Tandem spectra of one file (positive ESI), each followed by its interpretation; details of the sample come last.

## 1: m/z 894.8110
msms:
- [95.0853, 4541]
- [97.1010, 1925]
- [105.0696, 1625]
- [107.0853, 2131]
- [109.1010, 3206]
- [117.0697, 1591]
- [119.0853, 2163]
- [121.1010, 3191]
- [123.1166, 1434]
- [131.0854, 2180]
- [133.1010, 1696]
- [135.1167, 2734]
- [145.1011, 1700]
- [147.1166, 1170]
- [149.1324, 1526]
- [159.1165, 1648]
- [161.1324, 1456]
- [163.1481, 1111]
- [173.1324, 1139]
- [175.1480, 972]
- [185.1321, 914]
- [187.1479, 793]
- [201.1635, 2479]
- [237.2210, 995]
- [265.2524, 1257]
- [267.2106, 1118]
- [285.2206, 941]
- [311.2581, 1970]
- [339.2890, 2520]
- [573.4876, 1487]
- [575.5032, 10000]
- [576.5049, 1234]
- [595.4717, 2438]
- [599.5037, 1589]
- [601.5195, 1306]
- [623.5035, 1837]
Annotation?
Low-mass fragments fit 121.1010 C9H13+, 109.1010 C8H13+, 95.0853 C7H11+. The spectrum may be mixed. Elutes at 1223 s. Collision energy 30.

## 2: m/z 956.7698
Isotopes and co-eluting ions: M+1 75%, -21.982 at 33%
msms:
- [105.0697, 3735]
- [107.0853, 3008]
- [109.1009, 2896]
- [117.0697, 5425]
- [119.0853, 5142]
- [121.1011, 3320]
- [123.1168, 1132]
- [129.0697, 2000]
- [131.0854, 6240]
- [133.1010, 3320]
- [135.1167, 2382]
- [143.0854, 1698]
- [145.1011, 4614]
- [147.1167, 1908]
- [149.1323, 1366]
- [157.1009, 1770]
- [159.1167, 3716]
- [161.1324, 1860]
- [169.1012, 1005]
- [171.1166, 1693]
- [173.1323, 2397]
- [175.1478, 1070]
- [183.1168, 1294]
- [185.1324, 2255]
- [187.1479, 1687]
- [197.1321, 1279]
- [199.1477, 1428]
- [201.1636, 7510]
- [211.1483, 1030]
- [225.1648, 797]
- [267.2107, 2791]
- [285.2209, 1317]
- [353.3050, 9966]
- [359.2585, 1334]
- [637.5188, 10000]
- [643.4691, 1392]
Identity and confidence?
Best ion formula, uncertain: C60H103NNaO6+. Another ion of the same compound would help confirm this. Estimated probability 0.76. Elutes at 1222 s. Collision energy 30.

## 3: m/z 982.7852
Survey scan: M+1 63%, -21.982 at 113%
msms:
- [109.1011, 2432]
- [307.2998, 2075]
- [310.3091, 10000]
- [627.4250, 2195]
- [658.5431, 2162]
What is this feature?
Best ion formula, uncertain: C62H105NNaO6+. Another ion of the same compound would help confirm this. Estimated probability 0.70. Elutes at 1223 s. Collision energy 30.

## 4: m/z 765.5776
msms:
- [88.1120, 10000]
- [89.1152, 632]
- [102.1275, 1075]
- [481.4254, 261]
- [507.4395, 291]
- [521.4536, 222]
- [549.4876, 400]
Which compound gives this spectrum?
Low-mass fragments fit 102.1275 C6H16N+, 88.1120 C5H14N+. The spectrum may be mixed. Elutes at 1222 s. Collision energy 30.

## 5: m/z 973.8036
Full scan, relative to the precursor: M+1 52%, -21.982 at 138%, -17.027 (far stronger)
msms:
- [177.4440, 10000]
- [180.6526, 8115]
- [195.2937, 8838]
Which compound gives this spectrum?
Best ion formula, uncertain: C63H106NO6+. The selected precursor is its M+1 isotope peak. Elutes at 1223 s. Collision energy 30.

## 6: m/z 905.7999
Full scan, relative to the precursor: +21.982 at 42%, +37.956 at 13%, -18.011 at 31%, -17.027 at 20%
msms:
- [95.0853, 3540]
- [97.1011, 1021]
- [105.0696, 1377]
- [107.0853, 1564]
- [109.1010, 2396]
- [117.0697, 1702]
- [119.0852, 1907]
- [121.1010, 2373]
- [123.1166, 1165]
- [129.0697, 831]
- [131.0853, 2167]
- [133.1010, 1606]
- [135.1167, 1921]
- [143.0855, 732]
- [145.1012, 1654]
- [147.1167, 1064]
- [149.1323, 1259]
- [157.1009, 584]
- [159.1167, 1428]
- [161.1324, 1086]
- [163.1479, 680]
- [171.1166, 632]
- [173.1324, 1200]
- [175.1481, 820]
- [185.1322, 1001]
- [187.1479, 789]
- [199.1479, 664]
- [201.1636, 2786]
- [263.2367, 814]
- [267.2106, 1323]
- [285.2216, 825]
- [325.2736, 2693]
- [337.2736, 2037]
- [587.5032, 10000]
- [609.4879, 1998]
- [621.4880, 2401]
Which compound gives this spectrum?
Best ion formula, uncertain: C56H106NO7+. Elutes at 1223 s. Collision energy 30.

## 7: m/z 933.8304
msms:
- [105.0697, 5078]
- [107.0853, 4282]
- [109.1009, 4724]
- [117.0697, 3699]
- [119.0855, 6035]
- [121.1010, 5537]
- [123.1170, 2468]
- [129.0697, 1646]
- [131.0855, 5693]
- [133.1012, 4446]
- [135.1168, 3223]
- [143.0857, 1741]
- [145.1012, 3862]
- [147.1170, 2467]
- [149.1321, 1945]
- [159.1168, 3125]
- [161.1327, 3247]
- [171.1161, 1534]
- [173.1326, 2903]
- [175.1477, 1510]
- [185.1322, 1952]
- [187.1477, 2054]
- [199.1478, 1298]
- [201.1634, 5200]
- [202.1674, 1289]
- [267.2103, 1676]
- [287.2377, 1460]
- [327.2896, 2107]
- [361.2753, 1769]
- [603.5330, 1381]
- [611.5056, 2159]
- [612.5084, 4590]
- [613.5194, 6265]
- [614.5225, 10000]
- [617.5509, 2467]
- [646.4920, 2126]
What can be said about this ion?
Low-mass fragments fit 131.0855 C10H11+, 121.1010 C9H13+, 119.0855 C9H11+. The spectrum may be mixed. Elutes at 1223 s. Collision energy 30.

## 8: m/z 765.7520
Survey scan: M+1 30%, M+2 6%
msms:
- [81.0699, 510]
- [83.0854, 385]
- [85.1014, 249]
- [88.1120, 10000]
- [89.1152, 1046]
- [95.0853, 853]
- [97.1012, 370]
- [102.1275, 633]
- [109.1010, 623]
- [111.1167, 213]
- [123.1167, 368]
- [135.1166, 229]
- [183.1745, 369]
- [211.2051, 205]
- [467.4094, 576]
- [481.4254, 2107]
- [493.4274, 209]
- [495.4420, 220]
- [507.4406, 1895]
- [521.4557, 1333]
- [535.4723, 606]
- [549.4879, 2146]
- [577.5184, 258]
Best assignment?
Low-mass fragments fit 102.1275 C6H16N+, 95.0853 C7H11+, 88.1120 C5H14N+. Elutes at 1223 s. Collision energy 30.

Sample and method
Species: Caenorhabditis elegans
Mass spectrometer: Thermo Orbitrap ID-X Tribrid
Sample metadata: material: whole worms (day 1 adults); genotype: wild type; medium: NGM plates with OP50, 51 mM NaCl; method: positive mode lipidomics, C18; time: day 1 adult; sample source: C.Elegans tissue
Data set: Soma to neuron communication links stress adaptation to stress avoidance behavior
